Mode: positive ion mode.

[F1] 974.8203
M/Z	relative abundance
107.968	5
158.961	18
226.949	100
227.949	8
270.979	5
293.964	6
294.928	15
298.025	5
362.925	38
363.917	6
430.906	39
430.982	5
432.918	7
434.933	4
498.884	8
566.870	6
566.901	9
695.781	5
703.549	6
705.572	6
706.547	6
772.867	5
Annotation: Best ion formula, uncertain: C63H108NO6+. This scan alone may not settle the call. Much of the strong signal is not assigned to this ion. Retention time: 718 s.

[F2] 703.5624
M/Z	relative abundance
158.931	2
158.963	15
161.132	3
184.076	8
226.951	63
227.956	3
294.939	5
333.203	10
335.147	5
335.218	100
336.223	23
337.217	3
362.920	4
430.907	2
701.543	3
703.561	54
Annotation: Tentatively the lipid CE 18:2;O2 (C45H76O4, [M+Na]+). This scan alone may not settle the call. Retention time: 722 s.
Peaks:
  m/z 703.561 C45H76NaO4+ (precursor)
  m/z 335.218 C18H32NaO4+

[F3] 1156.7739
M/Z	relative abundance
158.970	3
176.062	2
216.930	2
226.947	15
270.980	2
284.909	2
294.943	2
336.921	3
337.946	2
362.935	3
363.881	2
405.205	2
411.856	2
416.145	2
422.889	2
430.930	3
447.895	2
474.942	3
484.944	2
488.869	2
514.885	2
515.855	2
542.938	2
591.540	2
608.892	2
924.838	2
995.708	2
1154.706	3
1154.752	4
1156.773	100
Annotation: Best ion formula, uncertain: C60H111NNaO18+. This ion alone may not settle the call. Retention time: 727 s.

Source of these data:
Source given for the study: animalia
Acquired on: maXis
Preparation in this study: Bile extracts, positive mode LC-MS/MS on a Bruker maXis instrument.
Method: positive mode LC-MS/MS, maXis
Material: bile
Project: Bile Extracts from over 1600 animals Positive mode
